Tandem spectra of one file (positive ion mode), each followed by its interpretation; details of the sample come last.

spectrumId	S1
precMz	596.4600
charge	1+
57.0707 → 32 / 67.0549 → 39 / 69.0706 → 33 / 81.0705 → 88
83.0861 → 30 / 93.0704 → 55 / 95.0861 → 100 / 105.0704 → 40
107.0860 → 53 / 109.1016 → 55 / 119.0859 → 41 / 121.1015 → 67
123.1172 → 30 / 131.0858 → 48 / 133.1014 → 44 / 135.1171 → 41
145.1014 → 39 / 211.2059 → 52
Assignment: Low-mass fragments fit 133.1014 C10H13+, 131.0858 C10H11+, 121.1015 C9H13+, 109.1016 C8H13+, 107.0860 C8H11+, 95.0861 C7H11+, 93.0704 C7H9+, 81.0705 C6H9+. RT 432 s.

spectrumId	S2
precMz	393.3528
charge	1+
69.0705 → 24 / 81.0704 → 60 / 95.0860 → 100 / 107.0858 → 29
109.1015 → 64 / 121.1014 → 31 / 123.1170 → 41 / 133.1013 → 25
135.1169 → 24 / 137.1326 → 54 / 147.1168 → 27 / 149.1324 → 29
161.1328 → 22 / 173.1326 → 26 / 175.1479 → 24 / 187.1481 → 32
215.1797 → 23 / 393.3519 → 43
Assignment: Low-mass fragments fit 149.1324 C11H17+, 137.1326 C10H17+, 123.1170 C9H15+, 121.1014 C9H13+, 109.1015 C8H13+, 107.0858 C8H11+, 95.0860 C7H11+, 81.0704 C6H9+. RT 431 s.

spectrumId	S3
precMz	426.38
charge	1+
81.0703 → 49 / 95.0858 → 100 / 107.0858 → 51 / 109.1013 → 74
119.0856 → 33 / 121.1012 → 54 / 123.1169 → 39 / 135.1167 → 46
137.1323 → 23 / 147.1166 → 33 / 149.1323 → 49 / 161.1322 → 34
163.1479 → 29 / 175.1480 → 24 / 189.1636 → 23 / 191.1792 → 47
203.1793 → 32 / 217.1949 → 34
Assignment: Low-mass fragments fit 149.1323 C11H17+, 135.1167 C10H15+, 123.1169 C9H15+, 121.1012 C9H13+, 109.1013 C8H13+, 107.0858 C8H11+, 95.0858 C7H11+, 81.0703 C6H9+. RT 442 s.

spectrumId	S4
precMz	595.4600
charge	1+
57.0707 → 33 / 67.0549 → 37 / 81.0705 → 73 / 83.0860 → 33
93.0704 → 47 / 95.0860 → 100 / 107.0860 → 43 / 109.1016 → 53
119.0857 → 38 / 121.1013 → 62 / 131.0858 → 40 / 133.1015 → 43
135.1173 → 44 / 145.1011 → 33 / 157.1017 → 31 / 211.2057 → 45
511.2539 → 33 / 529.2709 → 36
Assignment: Low-mass fragments fit 135.1173 C10H15+, 133.1015 C10H13+, 121.1013 C9H13+, 109.1016 C8H13+, 107.0860 C8H11+, 95.0860 C7H11+, 93.0704 C7H9+, 81.0705 C6H9+. RT 436 s.

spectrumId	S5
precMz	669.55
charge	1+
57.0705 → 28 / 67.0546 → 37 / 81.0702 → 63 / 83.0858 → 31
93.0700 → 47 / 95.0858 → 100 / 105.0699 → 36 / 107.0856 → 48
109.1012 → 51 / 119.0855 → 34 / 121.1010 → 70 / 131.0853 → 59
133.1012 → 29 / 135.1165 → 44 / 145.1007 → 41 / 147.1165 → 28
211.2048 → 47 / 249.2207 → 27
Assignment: Low-mass fragments fit 135.1165 C10H15+, 131.0853 C10H11+, 121.1010 C9H13+, 109.1012 C8H13+, 107.0856 C8H11+, 95.0858 C7H11+, 93.0700 C7H9+, 81.0702 C6H9+. RT 439 s.

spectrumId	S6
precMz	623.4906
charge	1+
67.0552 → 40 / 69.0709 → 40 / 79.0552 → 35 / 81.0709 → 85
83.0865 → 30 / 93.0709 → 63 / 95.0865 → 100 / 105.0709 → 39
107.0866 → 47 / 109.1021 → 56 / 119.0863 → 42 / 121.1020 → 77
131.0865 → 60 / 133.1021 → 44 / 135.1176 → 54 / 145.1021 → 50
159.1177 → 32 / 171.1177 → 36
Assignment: Low-mass fragments fit 171.1177 C13H15+, 135.1176 C10H15+, 121.1020 C9H13+, 119.0863 C9H11+. RT 443 s.

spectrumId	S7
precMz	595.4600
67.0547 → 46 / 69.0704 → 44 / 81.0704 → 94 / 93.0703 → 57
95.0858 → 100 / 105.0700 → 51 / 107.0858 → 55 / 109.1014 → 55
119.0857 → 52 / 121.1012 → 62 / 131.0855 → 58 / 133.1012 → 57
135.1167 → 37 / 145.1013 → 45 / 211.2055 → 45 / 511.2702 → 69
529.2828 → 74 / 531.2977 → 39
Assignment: Low-mass fragments fit 133.1012 C10H13+, 131.0855 C10H11+, 121.1012 C9H13+, 109.1014 C8H13+, 107.0858 C8H11+, 95.0858 C7H11+, 93.0703 C7H9+, 81.0704 C6H9+. RT 429 s.

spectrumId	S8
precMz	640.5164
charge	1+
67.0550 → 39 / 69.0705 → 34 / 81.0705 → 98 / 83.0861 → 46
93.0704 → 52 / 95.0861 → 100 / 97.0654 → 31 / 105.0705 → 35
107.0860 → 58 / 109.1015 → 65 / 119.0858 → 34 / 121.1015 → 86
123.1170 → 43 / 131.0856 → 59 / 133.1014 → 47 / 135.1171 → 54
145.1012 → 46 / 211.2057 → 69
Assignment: Low-mass fragments fit 135.1171 C10H15+, 131.0856 C10H11+, 121.1015 C9H13+, 109.1015 C8H13+, 107.0860 C8H11+, 95.0861 C7H11+, 93.0704 C7H9+, 81.0705 C6H9+. RT 432 s.

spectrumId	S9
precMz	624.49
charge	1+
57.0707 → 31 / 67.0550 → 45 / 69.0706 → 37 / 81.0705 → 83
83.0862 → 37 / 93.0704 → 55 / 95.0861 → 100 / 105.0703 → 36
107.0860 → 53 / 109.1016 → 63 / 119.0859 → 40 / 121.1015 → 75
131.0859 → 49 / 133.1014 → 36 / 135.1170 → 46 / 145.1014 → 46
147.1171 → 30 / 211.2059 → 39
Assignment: Tentative composition C37H67O7+. The selected precursor is its M+1 isotope peak. (p = 0.85). RT 440 s.

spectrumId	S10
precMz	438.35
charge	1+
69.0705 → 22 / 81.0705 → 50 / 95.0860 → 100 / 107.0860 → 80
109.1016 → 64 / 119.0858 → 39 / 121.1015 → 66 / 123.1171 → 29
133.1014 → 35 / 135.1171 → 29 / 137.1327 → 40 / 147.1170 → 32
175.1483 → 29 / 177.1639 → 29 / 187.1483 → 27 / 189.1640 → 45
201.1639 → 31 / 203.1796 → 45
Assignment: Low-mass fragments fit 137.1327 C10H17+, 133.1014 C10H13+, 121.1015 C9H13+, 119.0858 C9H11+, 109.1016 C8H13+, 107.0860 C8H11+, 95.0860 C7H11+, 81.0705 C6H9+. RT 435 s.

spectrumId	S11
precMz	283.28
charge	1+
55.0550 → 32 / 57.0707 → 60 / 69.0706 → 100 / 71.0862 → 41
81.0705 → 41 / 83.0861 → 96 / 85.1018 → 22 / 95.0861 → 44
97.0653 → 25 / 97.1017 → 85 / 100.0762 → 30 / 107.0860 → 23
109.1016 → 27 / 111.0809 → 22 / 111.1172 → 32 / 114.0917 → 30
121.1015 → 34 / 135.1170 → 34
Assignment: Low-mass fragments fit 83.0861 C6H11+, 81.0705 C6H9+, 71.0862 C5H11+, 69.0706 C5H9+. RT 435 s.

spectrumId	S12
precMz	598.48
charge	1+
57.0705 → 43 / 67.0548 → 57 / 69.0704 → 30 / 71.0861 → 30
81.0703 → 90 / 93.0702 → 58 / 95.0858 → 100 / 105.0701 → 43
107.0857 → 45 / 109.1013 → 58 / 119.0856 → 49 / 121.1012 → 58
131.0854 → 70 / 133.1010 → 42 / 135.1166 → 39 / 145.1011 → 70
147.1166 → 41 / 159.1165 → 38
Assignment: Low-mass fragments fit 145.1011 C11H13+, 131.0854 C10H11+, 121.1012 C9H13+, 109.1013 C8H13+, 95.0858 C7H11+, 93.0702 C7H9+, 81.0703 C6H9+, 67.0548 C5H7+. RT 429 s.

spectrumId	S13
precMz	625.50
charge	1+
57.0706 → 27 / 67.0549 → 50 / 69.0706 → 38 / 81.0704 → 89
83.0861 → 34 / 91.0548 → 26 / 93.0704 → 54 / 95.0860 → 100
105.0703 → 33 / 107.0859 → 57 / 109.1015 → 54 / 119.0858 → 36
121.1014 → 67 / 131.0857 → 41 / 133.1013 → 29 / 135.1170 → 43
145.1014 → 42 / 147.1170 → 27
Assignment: Low-mass fragments fit 135.1170 C10H15+, 121.1014 C9H13+, 109.1015 C8H13+, 107.0859 C8H11+, 95.0860 C7H11+, 93.0704 C7H9+, 81.0704 C6H9+, 67.0549 C5H7+. RT 445 s.

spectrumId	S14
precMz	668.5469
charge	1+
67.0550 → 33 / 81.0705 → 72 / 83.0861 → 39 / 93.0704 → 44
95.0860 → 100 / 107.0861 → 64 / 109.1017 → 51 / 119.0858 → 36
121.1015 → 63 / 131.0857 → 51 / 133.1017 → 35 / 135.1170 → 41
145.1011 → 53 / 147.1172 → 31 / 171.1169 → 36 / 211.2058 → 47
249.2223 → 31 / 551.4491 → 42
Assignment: Low-mass fragments fit 145.1011 C11H13+, 131.0857 C10H11+, 121.1015 C9H13+, 109.1017 C8H13+, 107.0861 C8H11+, 95.0860 C7H11+, 93.0704 C7H9+, 81.0705 C6H9+. RT 441 s.

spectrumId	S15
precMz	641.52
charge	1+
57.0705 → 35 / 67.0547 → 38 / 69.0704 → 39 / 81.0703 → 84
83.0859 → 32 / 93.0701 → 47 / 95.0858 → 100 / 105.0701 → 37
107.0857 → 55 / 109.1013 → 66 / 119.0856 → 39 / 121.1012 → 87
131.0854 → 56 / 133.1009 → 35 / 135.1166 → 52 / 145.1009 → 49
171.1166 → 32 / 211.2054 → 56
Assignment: Low-mass fragments fit 145.1009 C11H13+, 135.1166 C10H15+, 131.0854 C10H11+, 121.1012 C9H13+, 109.1013 C8H13+, 107.0857 C8H11+, 95.0858 C7H11+, 81.0703 C6H9+. RT 437 s.

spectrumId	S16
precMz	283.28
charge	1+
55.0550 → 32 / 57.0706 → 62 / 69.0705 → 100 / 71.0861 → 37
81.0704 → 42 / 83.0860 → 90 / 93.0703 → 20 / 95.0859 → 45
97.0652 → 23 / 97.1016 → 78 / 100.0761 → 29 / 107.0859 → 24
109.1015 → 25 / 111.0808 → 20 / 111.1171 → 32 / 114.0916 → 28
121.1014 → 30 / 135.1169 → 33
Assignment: Low-mass fragments fit 83.0860 C6H11+, 81.0704 C6H9+, 71.0861 C5H11+, 69.0705 C5H9+. RT 446 s.

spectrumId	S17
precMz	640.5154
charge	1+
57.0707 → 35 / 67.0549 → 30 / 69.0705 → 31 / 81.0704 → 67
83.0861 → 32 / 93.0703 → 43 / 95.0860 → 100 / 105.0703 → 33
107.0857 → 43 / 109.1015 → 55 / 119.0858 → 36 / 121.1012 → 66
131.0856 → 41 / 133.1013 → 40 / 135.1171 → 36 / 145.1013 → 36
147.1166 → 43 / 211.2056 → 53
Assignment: Low-mass fragments fit 147.1166 C11H15+, 131.0856 C10H11+, 121.1012 C9H13+, 109.1015 C8H13+, 107.0857 C8H11+, 95.0860 C7H11+, 93.0703 C7H9+, 81.0704 C6H9+. RT 436 s.

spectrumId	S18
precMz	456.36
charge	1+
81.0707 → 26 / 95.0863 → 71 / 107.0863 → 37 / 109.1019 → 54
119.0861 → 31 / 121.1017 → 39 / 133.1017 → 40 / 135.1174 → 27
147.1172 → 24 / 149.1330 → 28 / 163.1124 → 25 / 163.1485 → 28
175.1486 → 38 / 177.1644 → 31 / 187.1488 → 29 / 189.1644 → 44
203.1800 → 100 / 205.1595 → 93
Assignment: Low-mass fragments fit 163.1485 C12H19+, 149.1330 C11H17+, 133.1017 C10H13+, 121.1017 C9H13+, 119.0861 C9H11+, 109.1019 C8H13+, 107.0863 C8H11+, 95.0863 C7H11+. RT 443 s.

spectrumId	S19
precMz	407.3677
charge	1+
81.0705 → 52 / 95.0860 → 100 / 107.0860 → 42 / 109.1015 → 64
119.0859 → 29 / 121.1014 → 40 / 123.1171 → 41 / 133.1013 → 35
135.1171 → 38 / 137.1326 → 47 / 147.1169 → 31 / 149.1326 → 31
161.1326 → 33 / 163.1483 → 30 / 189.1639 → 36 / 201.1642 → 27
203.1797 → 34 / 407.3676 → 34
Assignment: Low-mass fragments fit 137.1326 C10H17+, 135.1171 C10H15+, 123.1171 C9H15+, 121.1014 C9H13+, 109.1015 C8H13+, 107.0860 C8H11+, 95.0860 C7H11+, 81.0705 C6H9+. RT 426 s.

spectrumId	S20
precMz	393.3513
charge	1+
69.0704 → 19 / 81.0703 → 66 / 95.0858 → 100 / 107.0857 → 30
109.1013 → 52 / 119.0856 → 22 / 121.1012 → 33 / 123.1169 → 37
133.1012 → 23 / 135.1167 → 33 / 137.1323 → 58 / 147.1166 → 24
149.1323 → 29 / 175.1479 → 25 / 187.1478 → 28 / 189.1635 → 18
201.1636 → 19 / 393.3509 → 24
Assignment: Low-mass fragments fit 137.1323 C10H17+, 135.1167 C10H15+, 123.1169 C9H15+, 121.1012 C9H13+, 109.1013 C8H13+, 107.0857 C8H11+, 95.0858 C7H11+, 81.0703 C6H9+. RT 428 s.

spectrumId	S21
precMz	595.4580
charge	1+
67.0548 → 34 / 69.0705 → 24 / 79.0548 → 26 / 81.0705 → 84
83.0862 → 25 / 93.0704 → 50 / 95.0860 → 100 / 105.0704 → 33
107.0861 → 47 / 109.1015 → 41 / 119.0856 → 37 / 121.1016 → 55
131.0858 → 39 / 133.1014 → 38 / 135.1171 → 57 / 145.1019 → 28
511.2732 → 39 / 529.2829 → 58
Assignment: Low-mass fragments fit 135.1171 C10H15+, 131.0858 C10H11+, 121.1016 C9H13+, 109.1015 C8H13+, 107.0861 C8H11+, 95.0860 C7H11+, 93.0704 C7H9+, 81.0705 C6H9+. RT 441 s.

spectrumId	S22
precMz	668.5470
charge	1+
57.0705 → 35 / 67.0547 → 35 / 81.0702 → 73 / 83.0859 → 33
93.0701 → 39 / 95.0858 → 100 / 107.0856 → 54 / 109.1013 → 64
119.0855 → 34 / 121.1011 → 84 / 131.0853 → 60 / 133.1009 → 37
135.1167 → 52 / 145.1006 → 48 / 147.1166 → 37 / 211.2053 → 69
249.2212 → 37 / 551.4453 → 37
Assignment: Low-mass fragments fit 135.1167 C10H15+, 131.0853 C10H11+, 121.1011 C9H13+, 109.1013 C8H13+, 107.0856 C8H11+, 95.0858 C7H11+, 93.0701 C7H9+, 81.0702 C6H9+. RT 437 s.

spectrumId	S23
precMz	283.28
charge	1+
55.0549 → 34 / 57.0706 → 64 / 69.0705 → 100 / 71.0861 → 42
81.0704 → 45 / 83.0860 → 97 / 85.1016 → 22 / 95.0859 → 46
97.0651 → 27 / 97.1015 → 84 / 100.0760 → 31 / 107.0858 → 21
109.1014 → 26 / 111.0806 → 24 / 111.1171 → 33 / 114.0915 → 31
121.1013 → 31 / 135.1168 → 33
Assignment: Low-mass fragments fit 83.0860 C6H11+, 81.0704 C6H9+, 71.0861 C5H11+, 69.0705 C5H9+, 57.0706 C4H9+, 55.0549 C4H7+. RT 439 s.

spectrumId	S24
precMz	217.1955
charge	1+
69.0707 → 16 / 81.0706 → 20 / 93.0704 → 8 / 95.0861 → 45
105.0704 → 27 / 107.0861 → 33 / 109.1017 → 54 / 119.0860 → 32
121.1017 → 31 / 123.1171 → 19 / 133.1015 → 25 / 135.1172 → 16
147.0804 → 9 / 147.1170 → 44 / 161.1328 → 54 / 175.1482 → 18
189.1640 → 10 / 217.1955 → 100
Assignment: Possibly a dimer of the ion at 109.1017. Low-mass fragments fit 161.1328 C12H17+, 147.1170 C11H15+, 121.1017 C9H13+, 119.0860 C9H11+, 109.1017 C8H13+, 107.0861 C8H11+, 105.0704 C8H9+, 95.0861 C7H11+. RT 443 s.

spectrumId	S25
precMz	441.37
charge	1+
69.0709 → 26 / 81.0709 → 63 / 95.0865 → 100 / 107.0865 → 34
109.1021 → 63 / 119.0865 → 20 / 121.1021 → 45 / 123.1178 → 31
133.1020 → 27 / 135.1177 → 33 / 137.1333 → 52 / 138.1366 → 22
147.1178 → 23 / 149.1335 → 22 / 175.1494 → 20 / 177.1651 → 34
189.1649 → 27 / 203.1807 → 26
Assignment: Low-mass fragments fit 137.1333 C10H17+, 133.1020 C10H13+. RT 444 s.

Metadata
Organism: Euphorbiaceae
MS platform: Q-Exactive Plus
Preparation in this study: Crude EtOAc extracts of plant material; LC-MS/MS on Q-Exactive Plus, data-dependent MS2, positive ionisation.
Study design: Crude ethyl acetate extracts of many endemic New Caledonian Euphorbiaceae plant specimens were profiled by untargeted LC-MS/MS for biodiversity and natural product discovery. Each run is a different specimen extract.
Material: plant crude extract
Method: Q-Exactive Plus, ddMS2, positive mode
Setting: New Caledonia
Extract: ethyl acetate
Study: New Caledonian Euphorbiaceae part2
